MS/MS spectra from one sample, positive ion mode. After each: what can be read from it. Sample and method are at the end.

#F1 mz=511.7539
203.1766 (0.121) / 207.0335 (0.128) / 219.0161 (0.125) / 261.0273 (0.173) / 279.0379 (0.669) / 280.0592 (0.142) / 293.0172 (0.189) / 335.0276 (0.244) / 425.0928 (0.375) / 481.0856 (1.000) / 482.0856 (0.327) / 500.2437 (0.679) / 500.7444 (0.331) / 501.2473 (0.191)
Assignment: No confident match or formula. Retention 348 s.

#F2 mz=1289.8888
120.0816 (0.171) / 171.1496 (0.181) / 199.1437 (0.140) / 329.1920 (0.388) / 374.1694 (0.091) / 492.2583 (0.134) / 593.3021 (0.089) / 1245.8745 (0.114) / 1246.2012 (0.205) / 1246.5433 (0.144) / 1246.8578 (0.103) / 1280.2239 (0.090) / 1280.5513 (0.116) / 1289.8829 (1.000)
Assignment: Fragments with one fitting formula: 171.1496 C9H19N2O+, 120.0816 C8H10N+. Often a marker: 120.0816 (phenylalanine immonium); isomers are possible. Retention 333 s.

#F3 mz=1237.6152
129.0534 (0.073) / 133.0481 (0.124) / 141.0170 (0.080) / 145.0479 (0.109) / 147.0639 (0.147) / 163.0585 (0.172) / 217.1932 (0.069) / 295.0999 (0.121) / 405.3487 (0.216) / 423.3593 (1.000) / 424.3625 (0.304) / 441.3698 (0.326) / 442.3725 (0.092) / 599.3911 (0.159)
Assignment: Unknown. Retention 275 s.

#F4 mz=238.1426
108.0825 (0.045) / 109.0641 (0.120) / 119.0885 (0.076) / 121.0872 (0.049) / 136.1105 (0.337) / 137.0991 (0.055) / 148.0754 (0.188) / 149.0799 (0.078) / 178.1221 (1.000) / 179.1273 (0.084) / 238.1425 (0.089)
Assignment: C13H20NO3+; most likely C13H19NO3 as [M+H]+. No structure assigned. This scan alone may not settle the call. Retention 330 s.
Fragment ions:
238.1425 C13H20NO3+ (precursor)
178.1221 C11H16NO+
148.0754 C9H10NO+
109.0641 C7H9O+

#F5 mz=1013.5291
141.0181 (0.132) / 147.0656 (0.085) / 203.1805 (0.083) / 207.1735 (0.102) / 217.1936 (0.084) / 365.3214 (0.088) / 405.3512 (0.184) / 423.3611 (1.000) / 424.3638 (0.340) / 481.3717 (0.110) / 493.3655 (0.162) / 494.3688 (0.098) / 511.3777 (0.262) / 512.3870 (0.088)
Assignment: C51H81O20+; most likely C51H80O20 as [M+H]+. No structure assigned. Retention 352 s.
Fragment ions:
511.3777 C33H51O4+
493.3655 C33H49O3+
481.3717 C25H53O8+
423.3611 C30H47O+
405.3512 C30H45+
365.3214 C27H41+
217.1936 C16H25+
207.1735 C14H23O+
203.1805 C15H23+
147.0656 C6H11O4+
141.0181 C6H5O4+
Candidates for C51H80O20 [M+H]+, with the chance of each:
CC1OC(OC2C(OC3C(OC4CCC5(C)C(CCC6(C)C5CC=C5C7CC(C)(C)CC(OC=CC(=O)O)C7(C)CCC56C)C4(C)CO)OC(C(=O)O)C(O)C3O)OC(CO)C(O)C2O)C(O)C(O)C1O, p=45%
other, p=55%

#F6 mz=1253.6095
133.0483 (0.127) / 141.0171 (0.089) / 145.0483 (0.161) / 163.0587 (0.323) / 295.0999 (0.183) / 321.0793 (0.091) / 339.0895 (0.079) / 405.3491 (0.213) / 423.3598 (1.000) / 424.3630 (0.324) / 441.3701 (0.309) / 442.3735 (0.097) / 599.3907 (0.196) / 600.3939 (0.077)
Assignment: [M+H]+ of C59H96O28; a weak lead is CC1(C)CC(OC2OCC(O)C(O)C2OC2OC(CO)C(O)C(O)C2O)C2(C)CCC3(C)C(=CCC4C5(C)CCC(OC6OC(C(=O)O)C(O)C(O)C6OC6OC(CO)C(O)C(O)C6OC6OC(CO)C(O)C(O)C6O)C(C)(CO)C5CCC43C)C2C1 or something close to it. Retention 271 s.
Fragment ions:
441.3701 C30H49O2+
423.3598 C30H47O+
405.3491 C30H45+
339.0895 C12H19O11+
321.0793 C12H17O10+
295.0999 C11H19O9+
163.0587 C6H11O5+
145.0483 C6H9O4+
141.0171 C6H5O4+
133.0483 C5H9O4+

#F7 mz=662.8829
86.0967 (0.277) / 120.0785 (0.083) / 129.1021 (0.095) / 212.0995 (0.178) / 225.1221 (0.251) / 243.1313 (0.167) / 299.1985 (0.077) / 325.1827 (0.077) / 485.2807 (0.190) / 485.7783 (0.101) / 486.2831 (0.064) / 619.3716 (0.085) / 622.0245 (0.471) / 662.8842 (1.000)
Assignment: Fragments with one fitting formula: 86.0967 C5H12N+. Often a marker: 86.0967 (leucine or isoleucine immonium); isomers are possible. Retention 270 s.

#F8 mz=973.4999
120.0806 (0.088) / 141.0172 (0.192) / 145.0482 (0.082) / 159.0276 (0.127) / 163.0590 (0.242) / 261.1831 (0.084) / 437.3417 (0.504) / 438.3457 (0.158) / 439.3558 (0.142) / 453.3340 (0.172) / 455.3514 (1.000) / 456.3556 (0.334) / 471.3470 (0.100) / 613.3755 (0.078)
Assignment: [M+H]+ of C48H76O20; a weak lead is CC1(C)CCC2(C(=O)OC3OC(CO)C(O)C(O)C3O)CCC3(C)C(=CCC4C5(C)CCC(OC6OC(C(=O)O)C(O)C(O)C6OC6OC(CO)C(O)C(O)C6O)C(C)(CO)C5CCC43C)C2C1 or something close to it. Retention 324 s.
Fragment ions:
471.3470 C30H47O4+
455.3514 C30H47O3+
453.3340 C30H45O3+
439.3558 C30H47O2+
437.3417 C30H45O2+
261.1831 C17H25O2+
163.0590 C6H11O5+
159.0276 C6H7O5+
145.0482 C6H9O4+
141.0172 C6H5O4+

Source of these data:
Source given for the study: food metagenome
MS platform: maXis
Preparation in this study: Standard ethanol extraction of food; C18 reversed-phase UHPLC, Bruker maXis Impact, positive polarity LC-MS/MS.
Method: C18 RP-UHPLC, maXis Impact, positive LC-MS/MS
Extract: ethanol
Title: GFOP - Food - Plate13 complex
Repository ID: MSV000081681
